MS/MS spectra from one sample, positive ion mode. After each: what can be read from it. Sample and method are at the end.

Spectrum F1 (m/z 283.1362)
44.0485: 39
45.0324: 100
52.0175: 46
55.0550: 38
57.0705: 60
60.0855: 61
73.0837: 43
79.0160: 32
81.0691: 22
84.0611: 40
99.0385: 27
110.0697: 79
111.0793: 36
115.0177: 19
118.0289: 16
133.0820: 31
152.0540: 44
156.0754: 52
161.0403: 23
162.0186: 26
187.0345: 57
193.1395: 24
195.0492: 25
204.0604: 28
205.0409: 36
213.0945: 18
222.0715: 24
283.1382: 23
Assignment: Fragments with one fitting formula: 57.0705 C4H9+, 55.0550 C4H7+, 52.0175 C3H2N+, 45.0324 C2H5O+, 44.0485 C2H6N+. Retention time: 253 s. Collision energy 20.

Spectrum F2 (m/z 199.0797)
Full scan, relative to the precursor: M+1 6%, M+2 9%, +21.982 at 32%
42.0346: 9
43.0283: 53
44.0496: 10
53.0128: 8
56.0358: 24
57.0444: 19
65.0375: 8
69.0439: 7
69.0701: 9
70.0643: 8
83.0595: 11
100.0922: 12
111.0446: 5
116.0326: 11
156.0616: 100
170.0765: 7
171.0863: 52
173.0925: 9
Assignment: Ion C7H11N4O3+, likely [M+H]+ of C7H10N4O3; structure open. Retention time: 251 s. Collision energy 20.
Peak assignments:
m/z 171.0863 C6H11N4O2+ loss of CO
m/z 116.0326 C4H6NO3+ loss of C3H5N3
m/z 83.0595 C4H7N2+
m/z 70.0643 C4H8N+
m/z 69.0701 C5H9+
m/z 69.0439 C3H5N2+
m/z 65.0375 C5H5+
m/z 57.0444 C2H5N2+
m/z 53.0128 C2HN2+
m/z 44.0496 C2H6N+
m/z 42.0346 C2H4N+
Candidates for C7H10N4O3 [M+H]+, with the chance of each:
N-(2-amino-4,6-dimethoxypyrimidin-5-yl)formamide, COc1nc(N)nc(OC)c1NC=O: 7%
6-Amino-5-formamido-1,3-dimethyluracil, Cn1c(N)c(NC=O)c(=O)n(C)c1=O: 4%
something else: 89%

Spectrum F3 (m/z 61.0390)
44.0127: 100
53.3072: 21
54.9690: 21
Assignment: Ion formula probably CH5N2O+. Retention time: 251 s. Collision energy 20.
Peak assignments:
m/z 44.0127 CH2NO+ loss of NH3
Candidates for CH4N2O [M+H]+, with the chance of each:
Urea, NC(N)=O: 11%
Formylhydrazine, NNC=O: 4%
something else: 85%

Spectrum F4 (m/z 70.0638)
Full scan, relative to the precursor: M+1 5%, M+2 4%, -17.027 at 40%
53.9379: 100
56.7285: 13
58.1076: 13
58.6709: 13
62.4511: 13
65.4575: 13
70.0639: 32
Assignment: Ion formula probably C4H8N+. A better scan would help confirm this. Some main peaks are unassigned, so the spectrum may be mixed. Retention time: 258 s. Collision energy 20.

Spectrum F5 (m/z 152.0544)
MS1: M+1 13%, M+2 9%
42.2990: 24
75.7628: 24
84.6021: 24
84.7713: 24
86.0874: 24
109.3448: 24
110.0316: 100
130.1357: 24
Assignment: Composition C4H10NO5+; not identified further. A better scan would help confirm this. Some main peaks are unassigned, so the spectrum may be mixed. Retention time: 259 s. Collision energy 20.

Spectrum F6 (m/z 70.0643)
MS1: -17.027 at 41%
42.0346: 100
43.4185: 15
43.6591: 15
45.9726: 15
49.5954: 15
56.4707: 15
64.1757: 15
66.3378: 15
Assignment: Composition C4H8N+; not identified further. A better scan would help confirm this. Some main peaks are unassigned, so the spectrum may be mixed. Retention time: 257 s. Collision energy 20.

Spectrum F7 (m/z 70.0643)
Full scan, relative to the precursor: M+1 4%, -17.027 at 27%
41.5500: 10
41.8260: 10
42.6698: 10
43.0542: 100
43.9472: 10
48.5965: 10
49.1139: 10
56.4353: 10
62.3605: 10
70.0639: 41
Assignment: Composition C4H8N+; not identified further. A better scan would help confirm this. Retention time: 257 s. Collision energy 20.
Peak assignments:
m/z 70.0639 C4H8N+ precursor
m/z 43.0542 C3H7+ loss of HCN

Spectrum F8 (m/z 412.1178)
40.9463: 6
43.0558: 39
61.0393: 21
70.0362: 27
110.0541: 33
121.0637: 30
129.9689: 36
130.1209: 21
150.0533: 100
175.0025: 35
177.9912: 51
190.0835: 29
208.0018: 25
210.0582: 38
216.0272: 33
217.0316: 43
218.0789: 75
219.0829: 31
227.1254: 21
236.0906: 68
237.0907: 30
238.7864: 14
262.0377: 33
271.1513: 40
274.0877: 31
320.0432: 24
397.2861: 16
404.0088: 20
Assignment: Fragments with one fitting formula: 43.0558 C3H7+. Formula candidates: C17H22N3O7S+ (score 0.11, explains 96%). Retention time: 253 s. Collision energy 20.

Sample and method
Organism: Homo sapiens
Mass spectrometer: Bruker TIMS tof MS
This injection: extract: FASP filtrate; material: urine; sample source: Urine; chromatography: Reversed phase; Bruker Intensity Solo 1.8 C18-2 (2.1 × 100 mm 1.8 μm 90 Å); factor: Metabolite peak Area
Study: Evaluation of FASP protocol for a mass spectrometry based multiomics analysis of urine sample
